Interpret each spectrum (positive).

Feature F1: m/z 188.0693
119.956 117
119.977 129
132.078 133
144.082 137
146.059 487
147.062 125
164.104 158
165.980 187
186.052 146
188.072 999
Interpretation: Best ion formula, uncertain: C11H10NO2+. Retention 1.9 min.

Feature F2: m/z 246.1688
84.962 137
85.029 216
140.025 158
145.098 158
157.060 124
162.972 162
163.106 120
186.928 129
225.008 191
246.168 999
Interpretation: Composition C12H24NO4+; not identified further. A better scan would help confirm this. Much of the strong signal is not assigned to this ion. Retention 2.0 min.

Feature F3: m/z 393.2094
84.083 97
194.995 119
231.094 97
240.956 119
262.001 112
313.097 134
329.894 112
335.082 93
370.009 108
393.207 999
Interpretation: Composition C16H34NaO9+; not identified further. Another ion of the same compound would help confirm this. Retention 2.1 min.

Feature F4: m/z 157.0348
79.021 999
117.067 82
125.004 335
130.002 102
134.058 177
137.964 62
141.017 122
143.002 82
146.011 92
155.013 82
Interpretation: Composition C4H13O2S2+; not identified further. A better scan would help confirm this. Confidence 0.91. Retention 2.1 min.
Peak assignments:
- 79.021 C2H7OS+ loss of C2H6OS

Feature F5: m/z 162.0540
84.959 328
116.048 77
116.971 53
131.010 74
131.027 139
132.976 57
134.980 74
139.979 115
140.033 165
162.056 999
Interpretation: Losses from the precursor: CH5N to 131.010, CH2O2 to 116.048. Retention 2.1 min.

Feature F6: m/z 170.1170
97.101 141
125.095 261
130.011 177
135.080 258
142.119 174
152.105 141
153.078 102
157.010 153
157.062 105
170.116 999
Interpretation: Composition C9H16NO2+; not identified further. Retention 2.1 min.

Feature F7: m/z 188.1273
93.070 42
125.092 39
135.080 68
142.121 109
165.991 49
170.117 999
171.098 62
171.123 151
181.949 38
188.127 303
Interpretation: Ion C9H18NO3+, likely [M+H]+ of C9H17NO3; structure open. A better scan would help confirm this. Confidence 0.87. Retention 2.1 min.
Peak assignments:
- 93.070 C7H9+ loss of C2H9NO3
- 135.080 C9H11O+ loss of 2 H2O + NH3
- 142.121 C8H16NO+ loss of CH2O2
- 170.117 C9H16NO2+ loss of H2O
- 188.127 precursor

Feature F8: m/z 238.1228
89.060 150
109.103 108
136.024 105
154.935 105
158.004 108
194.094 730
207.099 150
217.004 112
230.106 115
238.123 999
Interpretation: Best ion formula, uncertain: C16H16NO+. A better scan would help confirm this. Retention 2.2 min.

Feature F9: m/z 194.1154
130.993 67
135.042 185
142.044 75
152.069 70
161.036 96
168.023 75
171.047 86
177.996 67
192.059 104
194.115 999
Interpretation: Losses from the precursor: C3H6 to 152.069, C3H9N to 135.042. Retention 2.2 min.

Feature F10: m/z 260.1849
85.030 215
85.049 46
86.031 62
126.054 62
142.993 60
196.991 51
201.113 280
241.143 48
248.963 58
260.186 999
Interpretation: Best ion formula, uncertain: C13H26NO4+. Retention 2.2 min.

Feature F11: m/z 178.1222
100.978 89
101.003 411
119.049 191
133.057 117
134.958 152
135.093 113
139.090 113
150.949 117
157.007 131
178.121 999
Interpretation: Best ion formula, uncertain: C11H16NO+. A better scan would help confirm this. Retention 2.3 min.

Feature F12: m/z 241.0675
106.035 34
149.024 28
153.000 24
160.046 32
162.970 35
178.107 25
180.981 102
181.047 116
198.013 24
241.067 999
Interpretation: Best ion formula, uncertain: C9H14NaO6+. Retention 2.4 min.

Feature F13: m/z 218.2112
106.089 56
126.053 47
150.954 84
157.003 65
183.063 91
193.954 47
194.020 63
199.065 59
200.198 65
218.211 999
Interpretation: Best ion formula, uncertain: C12H28NO2+. A better scan would help confirm this. Retention 2.4 min.

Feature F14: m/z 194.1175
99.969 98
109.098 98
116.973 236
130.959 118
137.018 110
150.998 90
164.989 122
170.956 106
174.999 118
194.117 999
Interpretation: Best ion formula, uncertain: C11H16NO2+. Retention 2.4 min.

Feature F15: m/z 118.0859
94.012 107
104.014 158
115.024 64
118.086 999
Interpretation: Best ion formula, uncertain: C5H12NO2+. Retention 2.5 min.

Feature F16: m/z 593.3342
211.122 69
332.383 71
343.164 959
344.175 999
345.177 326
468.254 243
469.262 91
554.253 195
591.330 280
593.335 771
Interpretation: Best ion formula, uncertain: C33H45N4O6+. Class: Tetrapyrroles and derivatives. Confidence 0.52. Retention 2.5 min.
Peak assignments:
- 211.122 C14H15N2+
- 343.164 C19H23N2O4+
- 344.175 C22H22N3O+
- 468.254 C31H34NO3+
Ranked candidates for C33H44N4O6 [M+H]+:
- Urobilinogen, CCC1=C(C)C(Cc2[nH]c(Cc3[nH]c(CC4NC(=O)C(C)=C4CC)c(C)c3CCC(=O)O)c(CCC(=O)O)c2C)NC1=O (50%)
- other (50%)

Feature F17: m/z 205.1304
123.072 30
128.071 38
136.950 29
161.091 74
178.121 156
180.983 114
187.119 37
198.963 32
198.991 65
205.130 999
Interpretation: Composition C10H18N2NaO+; not identified further. A better scan would help confirm this. Retention 2.5 min.

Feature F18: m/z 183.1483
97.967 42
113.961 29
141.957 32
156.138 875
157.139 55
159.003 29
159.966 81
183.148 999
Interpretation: Ion C10H19N2O+, likely [M+H]+ of C10H18N2O; structure open. A better scan would help confirm this. Confidence 0.82. Retention 2.5 min.
Peak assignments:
- 156.138 C9H18NO+ loss of HCN
- 183.148 precursor

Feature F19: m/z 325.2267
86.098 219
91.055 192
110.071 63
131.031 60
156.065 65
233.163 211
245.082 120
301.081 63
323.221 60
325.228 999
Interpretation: Composition C21H29N2O+; not identified further. Retention 2.6 min.

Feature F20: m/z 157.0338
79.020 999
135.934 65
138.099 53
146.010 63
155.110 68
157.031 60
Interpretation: Best ion formula, uncertain: C4H13O2S2+. A better scan would help confirm this. Confidence 0.83. Retention 2.7 min.
Peak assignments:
- 79.020 C2H7OS+ loss of C2H6OS

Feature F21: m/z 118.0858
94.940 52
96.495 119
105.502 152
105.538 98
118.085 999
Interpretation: Best ion formula, uncertain: C5H12NO2+. A better scan would help confirm this. Retention 2.8 min.

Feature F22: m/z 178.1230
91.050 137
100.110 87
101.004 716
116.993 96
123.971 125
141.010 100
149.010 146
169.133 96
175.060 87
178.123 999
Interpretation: Best ion formula, uncertain: C11H16NO+. A better scan would help confirm this. Much of the strong signal is not assigned to this ion. Retention 2.8 min.

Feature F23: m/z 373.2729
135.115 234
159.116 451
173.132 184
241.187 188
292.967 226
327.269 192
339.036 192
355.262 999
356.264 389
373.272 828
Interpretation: Composition C24H37O3+; not identified further. Much of the strong signal is not assigned to this ion. Retention 2.9 min.

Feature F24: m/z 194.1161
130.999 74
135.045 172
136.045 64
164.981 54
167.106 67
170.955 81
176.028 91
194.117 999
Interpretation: Best ion formula, uncertain: C11H16NO2+. A better scan would help confirm this. Retention 3.0 min.

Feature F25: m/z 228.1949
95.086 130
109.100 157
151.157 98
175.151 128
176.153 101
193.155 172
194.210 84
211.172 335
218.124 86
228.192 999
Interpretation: Unknown. Retention 3.0 min.

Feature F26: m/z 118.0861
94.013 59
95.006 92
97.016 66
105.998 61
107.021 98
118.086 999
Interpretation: Best ion formula, uncertain: C5H12NO2+. Retention 3.1 min.

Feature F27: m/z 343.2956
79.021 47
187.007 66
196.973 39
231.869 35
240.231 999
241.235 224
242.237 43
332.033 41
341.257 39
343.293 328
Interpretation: Composition C19H39N2O3+; not identified further. A better scan would help confirm this. Confidence 0.97. Retention 3.1 min.
Peak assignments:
- 240.231 C15H30NO+
- 343.293 precursor

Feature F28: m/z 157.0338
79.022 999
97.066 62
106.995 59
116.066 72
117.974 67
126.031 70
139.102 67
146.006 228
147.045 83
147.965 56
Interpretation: Composition C4H13O2S2+; not identified further. A better scan would help confirm this. Confidence 0.95. Retention 3.2 min.
Peak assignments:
- 79.022 C2H7OS+ loss of C2H6OS

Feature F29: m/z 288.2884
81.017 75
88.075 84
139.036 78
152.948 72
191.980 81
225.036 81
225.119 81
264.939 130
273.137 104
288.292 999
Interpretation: Best ion formula, uncertain: C17H38NO2+. A better scan would help confirm this. Retention 3.2 min.

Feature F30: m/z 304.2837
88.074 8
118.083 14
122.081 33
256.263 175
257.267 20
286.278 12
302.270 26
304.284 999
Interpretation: Tentatively N,N-bis(2-hydroxyethyl)tridecan-1-amine oxide, CCCCCCCCCCCCC[N+]([O-])(CCO)CCO or a related isomer (C17H37NO3, [M+H]+). Confidence 0.52. Retention 3.4 min.
Peak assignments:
- 88.074 C4H10NO+
- 122.081 C4H12NO3+
- 256.263 C16H34NO+ loss of CH4O2
- 304.284 precursor
Ranked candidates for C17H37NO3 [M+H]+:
- N,N-bis(2-hydroxyethyl)tridecan-1-amine oxide, CCCCCCCCCCCCC[N+]([O-])(CCO)CCO (40%)
- other (60%)

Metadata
Organism or sample type: Mus musculus
Acquired on: maXis
Dataset: CalTech murine model autism study
Accession: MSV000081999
